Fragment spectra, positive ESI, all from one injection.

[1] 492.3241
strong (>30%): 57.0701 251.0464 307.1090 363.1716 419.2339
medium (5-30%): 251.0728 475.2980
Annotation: Losses from the precursor: NH3 to 475.2980. Tentatively bis(2,4-ditert-butylphenyl) hydrogen phosphate, CC(C)(C)c1ccc(OP(=O)(O)Oc2ccc(C(C)(C)C)cc2C(C)(C)C)c(C(C)(C)C)c1 (C28H43O4P, [M+NH4]+). Retention time: 8.7 min.
Ranked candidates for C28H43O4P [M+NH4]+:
  bis(2,4-ditert-butylphenyl) hydrogen phosphate, CC(C)(C)c1ccc(OP(=O)(O)Oc2ccc(C(C)(C)C)cc2C(C)(C)C)c(C(C)(C)C)c1: 0.62
  bis(2,6-ditert-butylphenyl) hydrogen phosphate, CC(C)(C)c1cccc(C(C)(C)C)c1OP(=O)(O)Oc1c(C(C)(C)C)cccc1C(C)(C)C: 0.04
  bis(3,5-ditert-butylphenyl) hydrogen phosphate, CC(C)(C)c1cc(OP(=O)(O)Oc2cc(C(C)(C)C)cc(C(C)(C)C)c2)cc(C(C)(C)C)c1: 0.03
  none of these: 0.31

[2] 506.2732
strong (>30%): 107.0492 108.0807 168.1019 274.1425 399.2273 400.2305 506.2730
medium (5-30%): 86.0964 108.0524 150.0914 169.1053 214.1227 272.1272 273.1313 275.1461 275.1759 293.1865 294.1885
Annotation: By mass alone: 150.0914 C9H12NO+, 108.0807 C7H10N+, 107.0492 C7H7O+. Retention time: 4.7 min.

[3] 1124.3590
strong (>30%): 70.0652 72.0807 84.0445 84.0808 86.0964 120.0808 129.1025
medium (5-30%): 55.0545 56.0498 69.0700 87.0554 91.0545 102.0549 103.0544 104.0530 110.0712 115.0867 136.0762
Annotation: By mass alone: 86.0964 C5H12N+, 84.0808 C5H10N+, 70.0652 C4H8N+. Retention time: 5.5 min.

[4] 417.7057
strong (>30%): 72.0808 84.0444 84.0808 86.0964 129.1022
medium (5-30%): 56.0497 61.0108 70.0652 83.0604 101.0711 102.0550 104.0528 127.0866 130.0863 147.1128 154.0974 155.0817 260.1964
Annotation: By mass alone: 86.0964 C5H12N+, 84.0808 C5H10N+, 72.0808 C4H10N+. Retention time: 3.3 min.

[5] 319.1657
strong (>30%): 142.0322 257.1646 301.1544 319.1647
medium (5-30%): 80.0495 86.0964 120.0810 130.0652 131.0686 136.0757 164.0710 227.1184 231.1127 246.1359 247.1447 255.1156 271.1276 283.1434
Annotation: Losses from the precursor: H2O to 301.1544, 2 H2O to 283.1434. C17H23N2O4+; most likely C17H22N2O4 as [M+H]+. No structure assigned. Retention time: 4.4 min.
Ranked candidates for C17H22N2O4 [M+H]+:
  CCc1c(Cc2[nH]c(C(=O)O)c(C)c2CC)[nH]c(C(=O)O)c1C: 0.23
  CN1C(=O)COCC1C(O)c1ccc(NC(=O)C2CCC2)cc1: 0.03
  none of these: 0.74

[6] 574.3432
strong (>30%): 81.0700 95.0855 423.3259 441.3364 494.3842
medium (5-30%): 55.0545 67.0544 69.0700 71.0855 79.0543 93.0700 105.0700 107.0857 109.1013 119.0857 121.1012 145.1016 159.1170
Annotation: By mass alone: 95.0855 C7H11+, 81.0700 C6H9+, 67.0544 C5H7+. Formula candidates: C29H54NO6P2+ (100% of fragment height). Retention time: 6.7 min.

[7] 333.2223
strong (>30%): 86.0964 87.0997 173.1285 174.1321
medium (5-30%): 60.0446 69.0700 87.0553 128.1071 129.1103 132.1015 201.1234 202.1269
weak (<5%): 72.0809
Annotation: C15H30N3O5+; most likely C15H29N3O5 as [M+H]+. No structure assigned. The selected precursor is its M+1 isotope peak. Retention time: 4.0 min.

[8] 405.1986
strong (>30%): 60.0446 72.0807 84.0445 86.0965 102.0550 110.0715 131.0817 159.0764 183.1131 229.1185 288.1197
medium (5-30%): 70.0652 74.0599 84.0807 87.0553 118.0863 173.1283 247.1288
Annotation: C16H29N4O8+; most likely C16H28N4O8 as [M+H]+. No structure assigned. Retention time: 2.3 min.

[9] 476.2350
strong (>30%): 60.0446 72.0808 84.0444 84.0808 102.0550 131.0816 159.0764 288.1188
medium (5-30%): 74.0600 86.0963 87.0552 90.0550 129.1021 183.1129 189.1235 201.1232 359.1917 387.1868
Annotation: By mass alone: 159.0764 C6H11N2O3+, 131.0816 C5H11N2O2+, 72.0808 C4H10N+. Retention time: 2.1 min.

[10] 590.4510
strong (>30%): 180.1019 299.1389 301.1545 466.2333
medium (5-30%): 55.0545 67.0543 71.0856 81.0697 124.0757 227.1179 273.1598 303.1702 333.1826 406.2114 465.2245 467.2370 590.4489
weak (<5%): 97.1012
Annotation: By mass alone: 124.0757 C7H10NO+, 71.0856 C5H11+, 55.0545 C4H7+. Retention time: 7.4 min.

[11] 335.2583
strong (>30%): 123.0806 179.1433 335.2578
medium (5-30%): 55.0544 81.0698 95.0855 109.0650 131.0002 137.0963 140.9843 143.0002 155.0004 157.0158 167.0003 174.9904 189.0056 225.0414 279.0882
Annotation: Tentative composition C21H35O3+. Retention time: 8.3 min.

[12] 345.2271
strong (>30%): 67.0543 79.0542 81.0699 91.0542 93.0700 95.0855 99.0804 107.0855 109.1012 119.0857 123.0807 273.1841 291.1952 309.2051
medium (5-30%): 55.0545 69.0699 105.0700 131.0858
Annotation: Losses from the precursor: 2 H2O to 309.2051, 3 H2O to 291.1952. C18H33O6+; most likely C18H32O6 as [M+H]+. No structure assigned. Retention time: 5.3 min.
Ranked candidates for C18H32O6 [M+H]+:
  delta14-10-PhytoF, CCC(O)C=CC1OC(C(O)CCCCCCCC(=O)O)CC1O: 0.07
  FA 18:2+4O, CCC(O)C1CC(O)C(C=CC(O)CCCCCCCC(=O)O)O1: 0.06
  delta10-13-PhytoF, CCC1OC(C(O)C=CC(O)CCCCCCCC(=O)O)CC1O: 0.04
  delta14-9-PhytoF, CCC(O)C=CC(O)C1CC(O)C(CCCCCCCC(=O)O)O1: 0.04
  none of these: 0.79

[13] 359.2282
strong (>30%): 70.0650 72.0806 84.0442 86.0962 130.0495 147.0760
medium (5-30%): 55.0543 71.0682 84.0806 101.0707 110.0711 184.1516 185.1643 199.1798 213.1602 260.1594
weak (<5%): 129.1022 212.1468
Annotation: Tentatively Leu-Val-Gln, CC(C)CC(N)C(=O)NC(C(=O)NC(CCC(N)=O)C(=O)O)C(C)C or a related isomer (C16H30N4O5, [M+H]+). Retention time: 2.3 min.

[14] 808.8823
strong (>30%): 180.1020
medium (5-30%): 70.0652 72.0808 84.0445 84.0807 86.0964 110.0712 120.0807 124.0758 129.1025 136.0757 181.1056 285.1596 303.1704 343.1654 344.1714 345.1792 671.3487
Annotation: By mass alone: 86.0964 C5H12N+, 84.0807 C5H10N+, 70.0652 C4H8N+. Retention time: 5.2 min.

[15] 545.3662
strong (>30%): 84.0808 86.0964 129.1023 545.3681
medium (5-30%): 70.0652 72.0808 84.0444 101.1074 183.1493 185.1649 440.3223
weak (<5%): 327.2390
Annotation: C25H49N6O7+; most likely C25H48N6O7 as [M+H]+. No structure assigned. Retention time: 3.3 min.
Ranked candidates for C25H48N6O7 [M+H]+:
  CCC(C)C(NC(=O)C(NC(=O)C(NC(=O)C(N)CCCCN)C(C)C)C(C)C)C(=O)NC(CO)C(=O)O (in silico): 0.09
  CC(C)CC(NC(=O)C(NC(=O)C(NC(=O)C(N)CCCCN)C(C)C)C(C)C)C(=O)NC(CO)C(=O)O (in silico): 0.03
  none of these: 0.88

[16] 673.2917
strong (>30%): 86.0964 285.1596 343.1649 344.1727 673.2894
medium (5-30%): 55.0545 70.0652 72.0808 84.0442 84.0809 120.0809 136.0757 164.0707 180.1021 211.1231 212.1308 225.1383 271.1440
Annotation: By mass alone: 136.0757 C8H10NO+, 86.0964 C5H12N+, 70.0652 C4H8N+. Formula candidates: C41H41N2O7+ (100% of fragment height). Retention time: 4.5 min.

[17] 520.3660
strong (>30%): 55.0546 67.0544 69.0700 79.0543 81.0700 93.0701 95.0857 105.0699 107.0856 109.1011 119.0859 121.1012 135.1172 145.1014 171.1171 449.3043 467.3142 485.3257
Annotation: C30H50NO6+; most likely C30H46O6 as [M+NH4]+. No structure assigned. Retention time: 6.3 min.

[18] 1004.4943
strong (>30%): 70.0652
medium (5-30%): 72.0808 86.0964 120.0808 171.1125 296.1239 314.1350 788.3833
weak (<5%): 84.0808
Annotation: By mass alone: 120.0808 C8H10N+, 72.0808 C4H10N+, 70.0652 C4H8N+. Retention time: 4.4 min.

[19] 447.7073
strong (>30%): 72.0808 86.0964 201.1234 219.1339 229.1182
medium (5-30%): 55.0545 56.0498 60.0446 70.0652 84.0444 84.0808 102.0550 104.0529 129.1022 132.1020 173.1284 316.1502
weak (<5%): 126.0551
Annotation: By mass alone: 102.0550 C4H8NO2+, 86.0964 C5H12N+, 72.0808 C4H10N+. Retention time: 3.6 min.

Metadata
Organism: Mus musculus
MS platform: Q Exactive
Data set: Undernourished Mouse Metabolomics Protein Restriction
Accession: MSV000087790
